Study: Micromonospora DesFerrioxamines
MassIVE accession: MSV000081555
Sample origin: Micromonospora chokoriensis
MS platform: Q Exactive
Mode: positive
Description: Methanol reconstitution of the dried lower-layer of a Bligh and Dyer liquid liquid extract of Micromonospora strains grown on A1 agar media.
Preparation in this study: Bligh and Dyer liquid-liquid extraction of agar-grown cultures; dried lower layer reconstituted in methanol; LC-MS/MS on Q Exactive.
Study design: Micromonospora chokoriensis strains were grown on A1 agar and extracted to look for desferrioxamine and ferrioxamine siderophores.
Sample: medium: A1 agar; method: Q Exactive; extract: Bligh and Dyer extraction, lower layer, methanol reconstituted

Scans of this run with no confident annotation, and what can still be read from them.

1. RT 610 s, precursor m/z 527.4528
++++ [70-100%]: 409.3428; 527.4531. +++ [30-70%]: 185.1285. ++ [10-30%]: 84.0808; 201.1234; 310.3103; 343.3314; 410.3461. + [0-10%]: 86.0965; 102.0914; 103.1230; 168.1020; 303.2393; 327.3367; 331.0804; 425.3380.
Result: Low-mass fragments fit 86.0965 C5H12N+, 84.0808 C5H10N+. Tentative formulas, best first: C29H59N4O4+, score 0.35.

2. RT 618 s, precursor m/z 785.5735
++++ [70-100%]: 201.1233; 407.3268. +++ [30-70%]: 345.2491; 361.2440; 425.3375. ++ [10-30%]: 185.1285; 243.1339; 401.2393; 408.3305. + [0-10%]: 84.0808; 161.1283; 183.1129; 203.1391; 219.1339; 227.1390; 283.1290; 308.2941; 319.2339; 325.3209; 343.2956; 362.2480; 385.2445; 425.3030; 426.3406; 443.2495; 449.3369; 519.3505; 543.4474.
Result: Low-mass fragments fit 161.1283 C7H17N2O2+, 84.0808 C5H10N+.

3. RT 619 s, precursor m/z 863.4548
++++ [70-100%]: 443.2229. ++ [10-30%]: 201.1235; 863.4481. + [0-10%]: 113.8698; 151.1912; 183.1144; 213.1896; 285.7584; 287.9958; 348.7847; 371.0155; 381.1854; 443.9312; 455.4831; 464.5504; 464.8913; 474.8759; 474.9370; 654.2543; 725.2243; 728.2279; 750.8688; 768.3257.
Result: [2M+Na]+ of C16H32N6O7, probably COCOCN(COC)c1nc(N(COC)COC)nc(N(COC)COC)n1. Class: Organonitrogen compounds. This ion alone may not settle the call.

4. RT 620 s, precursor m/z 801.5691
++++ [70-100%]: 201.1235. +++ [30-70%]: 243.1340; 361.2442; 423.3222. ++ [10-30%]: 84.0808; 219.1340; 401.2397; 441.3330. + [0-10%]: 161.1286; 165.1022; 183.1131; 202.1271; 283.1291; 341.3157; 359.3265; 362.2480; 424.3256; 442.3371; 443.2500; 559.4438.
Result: Low-mass fragments fit 161.1286 C7H17N2O2+, 84.0808 C5H10N+.

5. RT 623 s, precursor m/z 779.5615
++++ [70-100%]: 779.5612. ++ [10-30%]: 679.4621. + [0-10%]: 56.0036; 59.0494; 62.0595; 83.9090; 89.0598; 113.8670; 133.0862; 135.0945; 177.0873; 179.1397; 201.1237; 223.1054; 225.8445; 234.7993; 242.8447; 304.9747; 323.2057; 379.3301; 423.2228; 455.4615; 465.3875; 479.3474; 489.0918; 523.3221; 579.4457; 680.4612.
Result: C39H76N6NaO8+; most likely C39H76N6O8 as [M+Na]+. No structure assigned. Class: Fatty Acyls. This ion alone may not settle the call.

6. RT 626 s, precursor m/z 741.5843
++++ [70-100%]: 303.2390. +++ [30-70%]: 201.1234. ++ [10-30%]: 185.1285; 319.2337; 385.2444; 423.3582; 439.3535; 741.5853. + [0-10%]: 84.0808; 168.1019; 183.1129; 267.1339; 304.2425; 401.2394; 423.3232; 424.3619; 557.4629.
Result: Low-mass fragments fit 84.0808 C5H10N+.

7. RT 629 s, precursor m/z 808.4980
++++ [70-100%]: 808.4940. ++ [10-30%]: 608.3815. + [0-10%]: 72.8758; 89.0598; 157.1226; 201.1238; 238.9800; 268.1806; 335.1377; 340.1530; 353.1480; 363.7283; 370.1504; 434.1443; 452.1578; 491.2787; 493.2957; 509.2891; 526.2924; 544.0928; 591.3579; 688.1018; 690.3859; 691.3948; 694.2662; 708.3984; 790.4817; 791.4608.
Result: Low-mass fragments fit 157.1226 C9H17O2+, 89.0598 C4H9O2+. Often a marker: 89.0598 (polyethylene glycol unit); isomers are possible.

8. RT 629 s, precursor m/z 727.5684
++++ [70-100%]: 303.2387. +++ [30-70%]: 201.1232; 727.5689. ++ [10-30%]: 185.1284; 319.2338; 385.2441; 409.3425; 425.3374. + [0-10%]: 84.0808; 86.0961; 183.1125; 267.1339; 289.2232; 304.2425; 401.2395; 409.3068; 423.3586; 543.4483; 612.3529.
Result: Low-mass fragments fit 84.0808 C5H10N+.

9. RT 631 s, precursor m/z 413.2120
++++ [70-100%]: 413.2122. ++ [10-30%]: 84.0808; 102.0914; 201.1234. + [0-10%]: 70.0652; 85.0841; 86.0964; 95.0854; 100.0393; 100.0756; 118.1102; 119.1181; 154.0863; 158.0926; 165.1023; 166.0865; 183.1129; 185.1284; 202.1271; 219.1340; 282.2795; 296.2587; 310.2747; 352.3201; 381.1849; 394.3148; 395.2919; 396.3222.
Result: Losses from the precursor: CH4O to 381.1849. Low-mass fragments fit 102.0914 C5H12NO+, 84.0808 C5H10N+, 70.0652 C4H8N+. Often a marker: 84.0808 (lysine or pipecolate immonium), 70.0652 (proline immonium); isomers are possible.

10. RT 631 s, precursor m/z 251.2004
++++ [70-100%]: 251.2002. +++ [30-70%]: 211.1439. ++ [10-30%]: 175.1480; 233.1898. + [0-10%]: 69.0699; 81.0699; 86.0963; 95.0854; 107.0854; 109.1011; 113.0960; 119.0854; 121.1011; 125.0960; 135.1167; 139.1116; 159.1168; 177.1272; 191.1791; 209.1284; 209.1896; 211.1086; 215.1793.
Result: Losses from the precursor: H2O to 233.1898, 2 H2O to 215.1793. C16H27O2+; most likely C16H26O2 as [M+H]+. No structure assigned.

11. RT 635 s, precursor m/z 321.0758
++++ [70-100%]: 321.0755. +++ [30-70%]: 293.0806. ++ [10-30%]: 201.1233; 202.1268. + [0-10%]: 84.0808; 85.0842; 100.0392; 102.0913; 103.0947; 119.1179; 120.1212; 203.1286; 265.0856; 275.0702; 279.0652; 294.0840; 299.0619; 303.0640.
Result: Losses from the precursor: CO to 293.0806, C2H2O to 279.0652. Low-mass fragments fit 119.1179 C5H15N2O+, 102.0913 C5H12NO+, 84.0808 C5H10N+.

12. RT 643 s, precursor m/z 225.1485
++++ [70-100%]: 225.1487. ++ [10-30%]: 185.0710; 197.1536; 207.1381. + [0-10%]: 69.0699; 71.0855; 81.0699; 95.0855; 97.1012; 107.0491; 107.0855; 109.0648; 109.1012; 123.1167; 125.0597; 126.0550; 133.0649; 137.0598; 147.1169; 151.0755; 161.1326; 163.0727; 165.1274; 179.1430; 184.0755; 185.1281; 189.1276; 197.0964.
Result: Losses from the precursor: H2O to 207.1381, CO to 197.1536, 2 H2O to 189.1276, CH2O2 + H2O to 161.1326. C13H21O3+; most likely C13H20O3 as [M+H]+. No structure assigned.

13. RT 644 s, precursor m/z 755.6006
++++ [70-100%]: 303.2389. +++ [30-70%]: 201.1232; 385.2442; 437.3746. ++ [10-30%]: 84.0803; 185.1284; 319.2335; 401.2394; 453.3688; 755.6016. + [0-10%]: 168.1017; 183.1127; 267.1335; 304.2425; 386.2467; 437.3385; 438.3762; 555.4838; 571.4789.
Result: Low-mass fragments fit 84.0803 C5H10N+.

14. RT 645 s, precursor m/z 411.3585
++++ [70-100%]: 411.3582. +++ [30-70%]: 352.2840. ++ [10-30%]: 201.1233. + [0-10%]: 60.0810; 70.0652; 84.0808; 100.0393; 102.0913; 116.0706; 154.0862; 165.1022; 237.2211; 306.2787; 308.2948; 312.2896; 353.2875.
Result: Ion formula probably C24H47N2O3+.

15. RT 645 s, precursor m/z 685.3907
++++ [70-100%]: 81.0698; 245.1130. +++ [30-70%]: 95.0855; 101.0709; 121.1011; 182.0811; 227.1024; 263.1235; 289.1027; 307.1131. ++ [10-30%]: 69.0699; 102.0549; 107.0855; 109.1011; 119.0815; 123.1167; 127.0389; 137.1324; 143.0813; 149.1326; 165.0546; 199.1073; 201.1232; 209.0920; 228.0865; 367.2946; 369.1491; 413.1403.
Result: Low-mass fragments fit 101.0709 C4H9N2O+, 95.0855 C7H11+, 81.0698 C6H9+. Tentative formulas, best first: C34H57N2O12+, score 0.20.

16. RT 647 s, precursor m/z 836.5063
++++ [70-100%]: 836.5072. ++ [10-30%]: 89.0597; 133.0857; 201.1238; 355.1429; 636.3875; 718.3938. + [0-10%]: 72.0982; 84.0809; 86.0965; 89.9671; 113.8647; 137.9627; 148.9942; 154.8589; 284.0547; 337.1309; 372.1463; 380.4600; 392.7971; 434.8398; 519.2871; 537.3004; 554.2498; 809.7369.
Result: Low-mass fragments fit 133.0857 C6H13O3+, 89.0597 C4H9O2+, 84.0809 C5H10N+. Often a marker: 133.0857 (polyethylene glycol unit), 89.0597 (polyethylene glycol unit), 84.0809 (lysine or pipecolate immonium); isomers are possible.

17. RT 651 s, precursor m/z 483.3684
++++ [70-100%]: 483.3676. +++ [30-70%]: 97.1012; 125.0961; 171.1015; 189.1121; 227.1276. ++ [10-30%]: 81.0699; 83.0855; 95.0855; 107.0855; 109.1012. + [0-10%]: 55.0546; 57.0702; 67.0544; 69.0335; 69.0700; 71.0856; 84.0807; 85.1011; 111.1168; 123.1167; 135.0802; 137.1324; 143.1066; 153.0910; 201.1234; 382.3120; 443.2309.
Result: Low-mass fragments fit 171.1015 C9H15O3+, 125.0961 C8H13O+, 97.1012 C7H13+. Tentative formulas, best first: C28H51O6+, score 0.75. If right, neutral C28H50O6, [M+H]+.

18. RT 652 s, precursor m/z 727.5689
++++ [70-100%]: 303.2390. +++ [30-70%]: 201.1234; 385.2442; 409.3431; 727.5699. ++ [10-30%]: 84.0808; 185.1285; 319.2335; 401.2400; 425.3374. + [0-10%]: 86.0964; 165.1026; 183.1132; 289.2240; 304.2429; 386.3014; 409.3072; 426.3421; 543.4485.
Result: Low-mass fragments fit 84.0808 C5H10N+.

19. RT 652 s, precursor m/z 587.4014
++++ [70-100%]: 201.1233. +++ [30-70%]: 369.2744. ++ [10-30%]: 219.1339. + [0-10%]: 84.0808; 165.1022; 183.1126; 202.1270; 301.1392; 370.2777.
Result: Tentatively CC(C)CCCCCCCC(=O)N(O)CCCCCNC(=O)CCC(=O)N(O)CCCCCNC(=O)CCC(=O)O or a related isomer (C29H54N4O8, [M+H]+). Class: Fatty Acyls.
